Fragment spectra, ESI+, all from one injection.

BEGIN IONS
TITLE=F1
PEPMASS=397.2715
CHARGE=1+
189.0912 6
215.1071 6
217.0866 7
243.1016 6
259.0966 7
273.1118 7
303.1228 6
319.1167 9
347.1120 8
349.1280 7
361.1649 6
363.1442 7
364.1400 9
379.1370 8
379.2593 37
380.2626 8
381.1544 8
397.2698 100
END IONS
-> Mass differences fit H2O to 379.2593. Candidate ion formulas, none certain: C21H37N2O5+ 0.62. If right, neutral C21H36N2O5, [M+H]+. Assuming C21H37N2O5+: peaks explained: 379.2593 C21H35N2O4+, 217.0866 C13H13O3+, 215.1071 C14H15O2+, 189.0912 C12H13O2+. Observed at 357 s.

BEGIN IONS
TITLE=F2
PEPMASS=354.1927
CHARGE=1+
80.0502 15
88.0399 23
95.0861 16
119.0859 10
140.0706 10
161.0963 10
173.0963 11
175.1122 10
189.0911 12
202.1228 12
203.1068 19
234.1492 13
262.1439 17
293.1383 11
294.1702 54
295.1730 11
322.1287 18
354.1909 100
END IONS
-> C18H28NO6+; most likely C18H27NO6 as [M+H]+. No structure assigned. Confidence 0.82. Observed at 355 s.
Peak formulas, by exact mass: m/z 80.0502 C5H6N+ | m/z 88.0399 C3H6NO2+ | m/z 95.0861 C7H11+ | m/z 119.0859 C9H11+ | m/z 140.0706 C7H10NO2+ | m/z 161.0963 C11H13O+ loss of C7H15NO5 | m/z 173.0963 C12H13O+ loss of C6H15NO5 | m/z 175.1122 C12H15O+ loss of C6H13NO5 | m/z 189.0911 C12H13O2+ loss of C6H15NO4 | m/z 202.1228 C13H16NO+ loss of C5H12O5 | m/z 203.1068 C13H15O2+ loss of C5H13NO4 | m/z 234.1492 C14H20NO2+ loss of C4H8O4 | m/z 262.1439 C15H20NO3+ loss of C3H8O3 | m/z 293.1383 C16H21O5+ loss of C2H7NO | m/z 294.1702 C16H24NO4+ loss of C2H4O2 | m/z 354.1909 C18H28NO6+ (precursor)

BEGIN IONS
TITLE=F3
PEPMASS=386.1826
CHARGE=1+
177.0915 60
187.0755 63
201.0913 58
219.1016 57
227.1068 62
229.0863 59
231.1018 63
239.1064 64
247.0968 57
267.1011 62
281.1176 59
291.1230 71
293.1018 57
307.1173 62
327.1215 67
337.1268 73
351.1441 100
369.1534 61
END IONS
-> Ion formula probably C18H28NO8+. Confidence 0.88. Observed at 357 s.
Peak formulas, by exact mass: m/z 177.0915 C11H13O2+ | m/z 187.0755 C12H11O2+ loss of C6H17NO6 | m/z 201.0913 C13H13O2+ loss of C5H15NO6 | m/z 219.1016 C13H15O3+ loss of C5H13NO5 | m/z 227.1068 C15H15O2+ loss of C3H13NO6 | m/z 239.1064 C16H15O2+ loss of C2H13NO6 | m/z 267.1011 C17H15O3+ loss of CH13NO5 | m/z 291.1230 C16H19O5+ loss of C2H9NO3 | m/z 293.1018 C15H17O6+ loss of C3H11NO2 | m/z 307.1173 C16H19O6+ loss of C2H9NO2 | m/z 351.1441 C18H23O7+ loss of H2O + NH3 | m/z 369.1534 C18H25O8+ loss of NH3

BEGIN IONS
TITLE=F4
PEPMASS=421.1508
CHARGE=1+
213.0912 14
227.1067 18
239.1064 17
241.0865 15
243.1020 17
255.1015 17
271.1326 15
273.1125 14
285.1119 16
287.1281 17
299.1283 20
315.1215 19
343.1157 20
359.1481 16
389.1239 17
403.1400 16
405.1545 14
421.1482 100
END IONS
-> Ion formula probably C21H25O9+. Confidence 0.87. Observed at 354 s.
Peak formulas, by exact mass: m/z 213.0912 C14H13O2+ | m/z 227.1067 C15H15O2+ loss of C6H10O7 | m/z 239.1064 C16H15O2+ loss of C5H10O7 | m/z 241.0865 C15H13O3+ loss of C6H12O6 | m/z 243.1020 C15H15O3+ loss of C6H10O6 | m/z 255.1015 C16H15O3+ loss of C5H10O6 | m/z 271.1326 C17H19O3+ loss of C4H6O6 | m/z 273.1125 C16H17O4+ loss of C5H8O5 | m/z 285.1119 C17H17O4+ loss of C4H8O5 | m/z 287.1281 C17H19O4+ loss of C4H6O5 | m/z 299.1283 C18H19O4+ loss of C3H6O5 | m/z 359.1481 C20H23O6+ loss of CH2O3 | m/z 389.1239 C20H21O8+ loss of CH4O | m/z 403.1400 C21H23O8+ loss of H2O | m/z 421.1482 C21H25O9+ (precursor)

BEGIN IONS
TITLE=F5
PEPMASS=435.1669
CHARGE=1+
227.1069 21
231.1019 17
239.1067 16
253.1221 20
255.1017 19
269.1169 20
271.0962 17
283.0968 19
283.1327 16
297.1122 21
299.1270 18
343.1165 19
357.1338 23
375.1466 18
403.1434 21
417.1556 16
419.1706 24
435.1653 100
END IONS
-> C22H27O9+; most likely C22H26O9 as [M+H]+. No structure assigned. Confidence 0.83. Observed at 362 s.
Peak formulas, by exact mass: m/z 227.1069 C15H15O2+ | m/z 231.1019 C14H15O3+ | m/z 239.1067 C16H15O2+ loss of C6H12O7 | m/z 253.1221 C17H17O2+ loss of C5H10O7 | m/z 255.1017 C16H15O3+ loss of C6H12O6 | m/z 269.1169 C17H17O3+ loss of C5H10O6 | m/z 271.0962 C16H15O4+ loss of C6H12O5 | m/z 283.0968 C17H15O4+ loss of C5H12O5 | m/z 283.1327 C18H19O3+ loss of C4H8O6 | m/z 297.1122 C18H17O4+ loss of C4H10O5 | m/z 299.1270 C18H19O4+ loss of C4H8O5 | m/z 343.1165 C19H19O6+ loss of C3H8O3 | m/z 357.1338 C20H21O6+ loss of C2H6O3 | m/z 375.1466 C20H23O7+ loss of C2H4O2 | m/z 417.1556 C22H25O8+ loss of H2O | m/z 435.1653 C22H27O9+ (precursor)

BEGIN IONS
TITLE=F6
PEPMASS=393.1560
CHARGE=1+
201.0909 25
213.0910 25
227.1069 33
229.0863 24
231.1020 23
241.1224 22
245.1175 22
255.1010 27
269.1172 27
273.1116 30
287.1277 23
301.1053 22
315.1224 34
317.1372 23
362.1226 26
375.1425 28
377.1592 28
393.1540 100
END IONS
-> C20H25O8+; most likely C20H24O8 as [M+H]+. No structure assigned. Confidence 0.86. Observed at 360 s.
Peak formulas, by exact mass: m/z 201.0909 C13H13O2+ loss of C7H12O6 | m/z 213.0910 C14H13O2+ loss of C6H12O6 | m/z 227.1069 C15H15O2+ loss of C5H10O6 | m/z 229.0863 C14H13O3+ loss of C6H12O5 | m/z 231.1020 C14H15O3+ loss of C6H10O5 | m/z 241.1224 C16H17O2+ loss of C4H8O6 | m/z 245.1175 C15H17O3+ loss of C5H8O5 | m/z 255.1010 C16H15O3+ loss of C4H10O5 | m/z 269.1172 C17H17O3+ loss of C3H8O5 | m/z 273.1116 C16H17O4+ loss of C4H8O4 | m/z 287.1277 C17H19O4+ loss of C3H6O4 | m/z 315.1224 C18H19O5+ loss of C2H6O3 | m/z 393.1540 C20H25O8+ (precursor)

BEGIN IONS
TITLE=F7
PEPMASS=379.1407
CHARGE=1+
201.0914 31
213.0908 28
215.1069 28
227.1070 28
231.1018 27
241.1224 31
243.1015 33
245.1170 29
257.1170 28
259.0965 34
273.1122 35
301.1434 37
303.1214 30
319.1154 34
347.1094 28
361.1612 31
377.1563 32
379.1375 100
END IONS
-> C19H23O8+; most likely C19H22O8 as [M+H]+. No structure assigned. Confidence 0.83. Observed at 362 s.
Peak formulas, by exact mass: m/z 201.0914 C13H13O2+ loss of C6H10O6 | m/z 213.0908 C14H13O2+ loss of C5H10O6 | m/z 215.1069 C14H15O2+ loss of C5H8O6 | m/z 227.1070 C15H15O2+ loss of C4H8O6 | m/z 231.1018 C14H15O3+ loss of C5H8O5 | m/z 241.1224 C16H17O2+ loss of C3H6O6 | m/z 243.1015 C15H15O3+ loss of C4H8O5 | m/z 245.1170 C15H17O3+ loss of C4H6O5 | m/z 257.1170 C16H17O3+ loss of C3H6O5 | m/z 259.0965 C15H15O4+ loss of C4H8O4 | m/z 273.1122 C16H17O4+ loss of C3H6O4 | m/z 301.1434 C18H21O4+ loss of CH2O4 | m/z 379.1375 C19H23O8+ (precursor)

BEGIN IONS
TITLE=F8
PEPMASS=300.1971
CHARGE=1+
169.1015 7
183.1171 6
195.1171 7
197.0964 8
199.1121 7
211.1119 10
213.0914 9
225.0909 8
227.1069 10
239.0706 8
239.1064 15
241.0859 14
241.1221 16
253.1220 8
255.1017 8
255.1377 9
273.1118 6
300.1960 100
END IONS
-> Ion formula probably C19H26NO2+. Confidence 0.82. Observed at 362 s.
Peak formulas, by exact mass: m/z 169.1015 C13H13+ loss of C6H13NO2 | m/z 183.1171 C14H15+ loss of C5H11NO2 | m/z 195.1171 C15H15+ loss of C4H11NO2 | m/z 197.0964 C14H13O+ loss of C5H13NO | m/z 199.1121 C14H15O+ loss of C5H11NO | m/z 211.1119 C15H15O+ loss of C4H11NO | m/z 213.0914 C14H13O2+ loss of C5H13N | m/z 227.1069 C15H15O2+ loss of C4H11N | m/z 241.1221 C16H17O2+ loss of C3H9N | m/z 255.1377 C17H19O2+ loss of C2H7N | m/z 300.1960 C19H26NO2+ (precursor)

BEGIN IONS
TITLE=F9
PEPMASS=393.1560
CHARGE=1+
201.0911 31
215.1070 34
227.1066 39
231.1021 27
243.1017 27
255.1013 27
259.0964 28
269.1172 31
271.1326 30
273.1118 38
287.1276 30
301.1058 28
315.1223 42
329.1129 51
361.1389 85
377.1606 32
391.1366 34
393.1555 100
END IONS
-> Ion formula probably C20H25O8+. Confidence 0.81. Observed at 354 s.
Structure candidates for C20H24O8 [M+H]+, most likely first: C-2'-decoumaroyl-aloeresin G, CC=Cc1cc(=O)c2c(C)cc(OC)c(C3OC(CO)C(O)C(O)C3O)c2o1: 0.13 | COC(=O)C(C)C1OC(=O)C=C2C1C(O)C1OC(=O)C3(C)C4OC4CC2(C)C13: 0.03 | something else: 0.84
Peak formulas, by exact mass: m/z 201.0911 C13H13O2+ loss of C7H12O6 | m/z 215.1070 C14H15O2+ loss of C6H10O6 | m/z 227.1066 C15H15O2+ loss of C5H10O6 | m/z 231.1021 C14H15O3+ loss of C6H10O5 | m/z 243.1017 C15H15O3+ loss of C5H10O5 | m/z 255.1013 C16H15O3+ loss of C4H10O5 | m/z 259.0964 C15H15O4+ loss of C5H10O4 | m/z 269.1172 C17H17O3+ loss of C3H8O5 | m/z 271.1326 C17H19O3+ loss of C3H6O5 | m/z 273.1118 C16H17O4+ loss of C4H8O4 | m/z 287.1276 C17H19O4+ loss of C3H6O4 | m/z 315.1223 C18H19O5+ loss of C2H6O3 | m/z 393.1555 C20H25O8+ (precursor)

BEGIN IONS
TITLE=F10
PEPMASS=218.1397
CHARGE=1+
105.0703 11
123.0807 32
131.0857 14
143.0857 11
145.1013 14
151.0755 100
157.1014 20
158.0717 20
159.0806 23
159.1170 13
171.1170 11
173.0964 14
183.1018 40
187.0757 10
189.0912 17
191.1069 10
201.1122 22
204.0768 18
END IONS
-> Ion formula C10H20NO4+; adduct and structure open. This scan alone may not settle the call. Confidence 0.95. Observed at 356 s.
Peak formulas, by exact mass: m/z 105.0703 C8H9+ loss of C2H11NO4 | m/z 123.0807 C8H11O+ loss of C2H9NO3 | m/z 151.0755 C9H11O2+ loss of CH9NO2 | m/z 183.1018 C10H15O3+ loss of H2O + NH3 | m/z 201.1122 C10H17O4+ loss of NH3

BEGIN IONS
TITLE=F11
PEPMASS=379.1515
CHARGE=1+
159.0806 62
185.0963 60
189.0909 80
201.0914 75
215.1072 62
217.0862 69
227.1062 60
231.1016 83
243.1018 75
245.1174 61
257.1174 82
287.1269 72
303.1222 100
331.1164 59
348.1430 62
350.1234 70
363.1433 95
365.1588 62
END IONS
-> Reads as calcium adduct ion (CaC18H29NO3S+). Confidence 0.68. Observed at 355 s.

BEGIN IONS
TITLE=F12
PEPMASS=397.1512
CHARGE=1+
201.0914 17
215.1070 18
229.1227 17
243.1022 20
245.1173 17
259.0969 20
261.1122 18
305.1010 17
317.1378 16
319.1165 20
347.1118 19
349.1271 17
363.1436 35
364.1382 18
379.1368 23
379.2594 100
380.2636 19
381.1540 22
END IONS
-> C19H25O9+; most likely C19H24O9 as [M+H]+. No structure assigned. Confidence 0.81. Observed at 357 s.
Peak formulas, by exact mass: m/z 201.0914 C13H13O2+ loss of C6H12O7 | m/z 215.1070 C14H15O2+ loss of C5H10O7 | m/z 229.1227 C15H17O2+ loss of C4H8O7 | m/z 243.1022 C15H15O3+ loss of C4H10O6 | m/z 245.1173 C15H17O3+ loss of C4H8O6 | m/z 259.0969 C15H15O4+ loss of C4H10O5 | m/z 261.1122 C15H17O4+ loss of C4H8O5 | m/z 305.1010 C16H17O6+ loss of C3H8O3 | m/z 317.1378 C18H21O5+ loss of CH4O4 | m/z 319.1165 C17H19O6+ loss of C2H6O3 | m/z 347.1118 C18H19O7+ loss of CH6O2 | m/z 349.1271 C18H21O7+ loss of CH4O2

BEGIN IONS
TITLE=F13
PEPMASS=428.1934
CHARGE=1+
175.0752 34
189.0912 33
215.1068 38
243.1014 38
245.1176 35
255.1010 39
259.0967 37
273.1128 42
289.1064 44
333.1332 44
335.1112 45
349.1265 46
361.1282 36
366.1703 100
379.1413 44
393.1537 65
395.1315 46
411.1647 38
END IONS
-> Ion formula probably C20H30NO9+. Confidence 0.62. Observed at 360 s.
Peak formulas, by exact mass: m/z 175.0752 C11H11O2+ | m/z 189.0912 C12H13O2+ | m/z 215.1068 C14H15O2+ | m/z 245.1176 C15H17O3+ loss of C5H13NO6 | m/z 333.1332 C18H21O6+ loss of C2H9NO3 | m/z 361.1282 C19H21O7+ loss of CH9NO2 | m/z 366.1703 C19H26O7+• | m/z 379.1413 C19H23O8+ loss of CH7NO | m/z 393.1537 C20H25O8+ loss of H2O + NH3 | m/z 411.1647 C20H27O9+ loss of NH3

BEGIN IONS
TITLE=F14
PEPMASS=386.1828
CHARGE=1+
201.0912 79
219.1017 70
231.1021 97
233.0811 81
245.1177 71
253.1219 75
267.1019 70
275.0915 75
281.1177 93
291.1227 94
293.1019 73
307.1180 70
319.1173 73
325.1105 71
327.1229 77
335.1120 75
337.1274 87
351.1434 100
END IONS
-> Ion formula probably C18H28NO8+. Confidence 0.86. Observed at 363 s.
Peak formulas, by exact mass: m/z 201.0912 C13H13O2+ loss of C5H15NO6 | m/z 219.1017 C13H15O3+ loss of C5H13NO5 | m/z 245.1177 C15H17O3+ loss of C3H11NO5 | m/z 253.1219 C17H17O2+ loss of CH11NO6 | m/z 267.1019 C17H15O3+ loss of CH13NO5 | m/z 275.0915 C15H15O5+ loss of C3H13NO3 | m/z 291.1227 C16H19O5+ loss of C2H9NO3 | m/z 293.1019 C15H17O6+ loss of C3H11NO2 | m/z 307.1180 C16H19O6+ loss of C2H9NO2 | m/z 319.1173 C17H19O6+ loss of CH9NO2 | m/z 337.1274 C17H21O7+ loss of CH7NO | m/z 351.1434 C18H23O7+ loss of H2O + NH3

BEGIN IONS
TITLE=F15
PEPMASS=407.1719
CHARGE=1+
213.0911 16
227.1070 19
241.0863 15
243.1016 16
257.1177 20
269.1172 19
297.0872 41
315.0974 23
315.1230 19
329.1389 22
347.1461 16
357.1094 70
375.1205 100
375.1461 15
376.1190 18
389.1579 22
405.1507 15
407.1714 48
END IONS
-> Ion formula probably C21H27O8+. Confidence 0.56. Observed at 355 s.
Peak formulas, by exact mass: m/z 213.0911 C14H13O2+ loss of C7H14O6 | m/z 227.1070 C15H15O2+ loss of C6H12O6 | m/z 241.0863 C15H13O3+ loss of C6H14O5 | m/z 243.1016 C15H15O3+ loss of C6H12O5 | m/z 257.1177 C16H17O3+ loss of C5H10O5 | m/z 269.1172 C17H17O3+ loss of C4H10O5 | m/z 315.1230 C18H19O5+ loss of C3H8O3 | m/z 329.1389 C19H21O5+ loss of C2H6O3 | m/z 375.1461 C20H23O7+ loss of CH4O | m/z 407.1714 C21H27O8+ (precursor)

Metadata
Listed for the study as a whole: Synechococcus, environmental samples
Instrument: Q Exactive HF-X
Preparation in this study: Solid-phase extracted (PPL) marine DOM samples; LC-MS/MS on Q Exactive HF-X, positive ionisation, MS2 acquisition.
Run details: method: positive mode, MS2, Q Exactive HF-X
Project: DOM Interlab-LCMS 2021 - lab 18
